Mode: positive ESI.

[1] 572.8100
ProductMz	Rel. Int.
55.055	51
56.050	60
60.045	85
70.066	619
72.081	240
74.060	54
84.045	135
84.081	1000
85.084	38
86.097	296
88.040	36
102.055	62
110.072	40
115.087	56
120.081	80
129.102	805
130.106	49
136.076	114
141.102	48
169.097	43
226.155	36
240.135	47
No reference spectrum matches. No confident formula. By mass alone: 129.102 C6H13N2O+, 86.097 C5H12N+, 84.081 C5H10N+, 72.081 C4H10N+, 70.066 C4H8N+. Often a marker: 86.097 (leucine or isoleucine immonium), 84.081 (lysine or pipecolate immonium), 70.066 (proline immonium); isomers are possible. tR 3.6 min.

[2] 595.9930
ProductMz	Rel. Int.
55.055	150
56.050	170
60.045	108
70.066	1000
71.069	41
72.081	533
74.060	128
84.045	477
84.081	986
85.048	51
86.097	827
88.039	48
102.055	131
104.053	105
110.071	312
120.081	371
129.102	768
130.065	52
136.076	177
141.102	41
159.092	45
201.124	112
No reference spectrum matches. No confident formula. By mass alone: 129.102 C6H13N2O+, 86.097 C5H12N+, 84.081 C5H10N+, 72.081 C4H10N+, 70.066 C4H8N+. Often a marker: 86.097 (leucine or isoleucine immonium), 84.081 (lysine or pipecolate immonium), 70.066 (proline immonium); isomers are possible. tR 3.5 min.

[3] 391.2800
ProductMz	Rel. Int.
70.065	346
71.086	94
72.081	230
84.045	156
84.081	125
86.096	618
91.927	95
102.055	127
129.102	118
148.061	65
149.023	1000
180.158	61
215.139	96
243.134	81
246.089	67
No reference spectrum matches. No confident formula. By mass alone: 102.055 C4H8NO2+, 86.096 C5H12N+, 84.045 C4H6NO+, 72.081 C4H10N+, 70.065 C4H8N+. Often a marker: 86.096 (leucine or isoleucine immonium), 84.045 (glutamate or glutamine fragment), 70.065 (proline immonium); isomers are possible. tR 0.5 min.

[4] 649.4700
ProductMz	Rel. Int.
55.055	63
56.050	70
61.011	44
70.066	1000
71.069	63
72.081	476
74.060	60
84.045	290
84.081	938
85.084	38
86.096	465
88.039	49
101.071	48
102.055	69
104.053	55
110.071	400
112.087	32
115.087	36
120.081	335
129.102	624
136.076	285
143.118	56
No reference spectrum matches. No confident formula. By mass alone: 129.102 C6H13N2O+, 86.096 C5H12N+, 84.081 C5H10N+, 72.081 C4H10N+, 70.066 C4H8N+. Often a marker: 86.096 (leucine or isoleucine immonium), 84.081 (lysine or pipecolate immonium), 70.066 (proline immonium); isomers are possible. tR 3.2 min.

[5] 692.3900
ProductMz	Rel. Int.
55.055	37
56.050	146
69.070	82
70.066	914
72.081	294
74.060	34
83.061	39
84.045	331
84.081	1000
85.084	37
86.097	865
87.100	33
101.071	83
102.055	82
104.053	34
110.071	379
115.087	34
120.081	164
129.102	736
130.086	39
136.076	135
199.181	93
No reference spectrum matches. No confident formula. By mass alone: 129.102 C6H13N2O+, 110.071 C5H8N3+, 86.097 C5H12N+, 84.081 C5H10N+, 70.066 C4H8N+. Often a marker: 110.071 (histidine immonium), 86.097 (leucine or isoleucine immonium), 84.081 (lysine or pipecolate immonium); isomers are possible. tR 3.1 min.

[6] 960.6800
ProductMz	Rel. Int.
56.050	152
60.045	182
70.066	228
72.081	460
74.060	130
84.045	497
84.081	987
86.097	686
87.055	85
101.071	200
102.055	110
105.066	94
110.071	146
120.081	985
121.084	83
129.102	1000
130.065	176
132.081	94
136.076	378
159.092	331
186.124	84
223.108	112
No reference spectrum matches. No confident formula. By mass alone: 129.102 C6H13N2O+, 120.081 C8H10N+, 86.097 C5H12N+, 84.081 C5H10N+, 84.045 C4H6NO+. Often a marker: 120.081 (phenylalanine immonium), 86.097 (leucine or isoleucine immonium), 84.081 (lysine or pipecolate immonium); isomers are possible. tR 3.9 min.

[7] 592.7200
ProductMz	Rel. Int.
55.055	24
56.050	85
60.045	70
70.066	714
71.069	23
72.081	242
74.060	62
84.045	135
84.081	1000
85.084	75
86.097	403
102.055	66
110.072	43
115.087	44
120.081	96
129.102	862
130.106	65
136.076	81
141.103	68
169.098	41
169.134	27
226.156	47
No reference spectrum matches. No confident formula. By mass alone: 129.102 C6H13N2O+, 86.097 C5H12N+, 84.081 C5H10N+, 72.081 C4H10N+, 70.066 C4H8N+. Often a marker: 86.097 (leucine or isoleucine immonium), 84.081 (lysine or pipecolate immonium), 70.066 (proline immonium); isomers are possible. tR 3.3 min.

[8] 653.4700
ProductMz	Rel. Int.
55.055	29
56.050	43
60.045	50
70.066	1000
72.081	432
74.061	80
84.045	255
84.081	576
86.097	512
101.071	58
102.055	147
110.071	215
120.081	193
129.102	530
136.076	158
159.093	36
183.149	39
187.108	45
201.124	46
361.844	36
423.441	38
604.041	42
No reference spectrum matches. No confident formula. By mass alone: 129.102 C6H13N2O+, 86.097 C5H12N+, 84.081 C5H10N+, 72.081 C4H10N+, 70.066 C4H8N+. Often a marker: 86.097 (leucine or isoleucine immonium), 84.081 (lysine or pipecolate immonium), 70.066 (proline immonium); isomers are possible. tR 3.2 min.

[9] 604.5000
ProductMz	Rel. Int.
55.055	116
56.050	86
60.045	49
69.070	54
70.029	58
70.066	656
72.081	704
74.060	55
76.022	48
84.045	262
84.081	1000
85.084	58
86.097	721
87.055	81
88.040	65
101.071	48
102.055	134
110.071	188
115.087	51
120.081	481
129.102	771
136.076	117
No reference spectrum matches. No confident formula. By mass alone: 129.102 C6H13N2O+, 86.097 C5H12N+, 84.081 C5H10N+, 72.081 C4H10N+, 70.066 C4H8N+. Often a marker: 86.097 (leucine or isoleucine immonium), 84.081 (lysine or pipecolate immonium), 70.066 (proline immonium); isomers are possible. tR 3.6 min.

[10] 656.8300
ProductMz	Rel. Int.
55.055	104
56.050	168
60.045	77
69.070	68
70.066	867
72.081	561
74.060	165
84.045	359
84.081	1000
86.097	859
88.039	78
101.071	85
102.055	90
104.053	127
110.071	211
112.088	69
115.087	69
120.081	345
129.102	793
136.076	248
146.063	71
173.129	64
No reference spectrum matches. No confident formula. By mass alone: 129.102 C6H13N2O+, 86.097 C5H12N+, 84.081 C5H10N+, 72.081 C4H10N+, 70.066 C4H8N+. Often a marker: 86.097 (leucine or isoleucine immonium), 84.081 (lysine or pipecolate immonium), 70.066 (proline immonium); isomers are possible. tR 3.6 min.

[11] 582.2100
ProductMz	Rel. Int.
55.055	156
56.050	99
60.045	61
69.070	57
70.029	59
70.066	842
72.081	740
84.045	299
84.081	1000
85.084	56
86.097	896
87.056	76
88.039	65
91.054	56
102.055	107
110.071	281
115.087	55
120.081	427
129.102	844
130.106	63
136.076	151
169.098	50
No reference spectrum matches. No confident formula. By mass alone: 129.102 C6H13N2O+, 86.097 C5H12N+, 84.081 C5H10N+, 72.081 C4H10N+, 70.066 C4H8N+. Often a marker: 86.097 (leucine or isoleucine immonium), 84.081 (lysine or pipecolate immonium), 70.066 (proline immonium); isomers are possible. tR 3.6 min.

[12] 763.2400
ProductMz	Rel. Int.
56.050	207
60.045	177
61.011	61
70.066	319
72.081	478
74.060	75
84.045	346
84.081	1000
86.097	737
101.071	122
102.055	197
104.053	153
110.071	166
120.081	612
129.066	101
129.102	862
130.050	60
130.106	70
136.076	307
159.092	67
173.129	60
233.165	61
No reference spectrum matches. No confident formula. By mass alone: 129.102 C6H13N2O+, 120.081 C8H10N+, 86.097 C5H12N+, 84.081 C5H10N+, 72.081 C4H10N+. Often a marker: 120.081 (phenylalanine immonium), 86.097 (leucine or isoleucine immonium), 84.081 (lysine or pipecolate immonium); isomers are possible. tR 3.7 min.

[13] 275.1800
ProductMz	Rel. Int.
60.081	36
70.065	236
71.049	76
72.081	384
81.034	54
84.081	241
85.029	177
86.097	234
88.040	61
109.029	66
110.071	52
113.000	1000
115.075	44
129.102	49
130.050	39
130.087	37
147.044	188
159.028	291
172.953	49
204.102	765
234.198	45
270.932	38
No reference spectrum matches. No confident formula. By mass alone: 86.097 C5H12N+, 85.029 C4H5O2+, 84.081 C5H10N+, 72.081 C4H10N+, 70.065 C4H8N+. Often a marker: 86.097 (leucine or isoleucine immonium), 85.029 (the acylcarnitine marker), 84.081 (lysine or pipecolate immonium); isomers are possible. tR 0.5 min.

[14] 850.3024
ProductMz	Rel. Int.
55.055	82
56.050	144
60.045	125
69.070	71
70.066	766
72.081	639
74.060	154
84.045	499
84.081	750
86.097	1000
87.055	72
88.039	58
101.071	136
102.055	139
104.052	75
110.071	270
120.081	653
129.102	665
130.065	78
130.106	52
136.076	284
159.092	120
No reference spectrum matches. No confident formula. By mass alone: 129.102 C6H13N2O+, 120.081 C8H10N+, 86.097 C5H12N+, 84.081 C5H10N+, 70.066 C4H8N+. Often a marker: 120.081 (phenylalanine immonium), 86.097 (leucine or isoleucine immonium), 84.081 (lysine or pipecolate immonium); isomers are possible. tR 4.0 min.

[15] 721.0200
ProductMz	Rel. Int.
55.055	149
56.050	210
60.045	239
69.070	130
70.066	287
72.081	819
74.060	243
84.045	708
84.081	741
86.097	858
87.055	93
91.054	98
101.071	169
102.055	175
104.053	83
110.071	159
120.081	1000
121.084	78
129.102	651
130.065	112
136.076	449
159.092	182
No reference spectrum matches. No confident formula. By mass alone: 120.081 C8H10N+, 86.097 C5H12N+, 84.081 C5H10N+, 84.045 C4H6NO+, 72.081 C4H10N+. Often a marker: 120.081 (phenylalanine immonium), 86.097 (leucine or isoleucine immonium), 84.081 (lysine or pipecolate immonium); isomers are possible. tR 3.9 min.

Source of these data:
Organism: Mus musculus
MS platform: Q Exactive
Method: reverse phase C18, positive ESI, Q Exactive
Extract: methanol-water (1:1)
Dataset: ABX 3D Mouse Plates 1-16
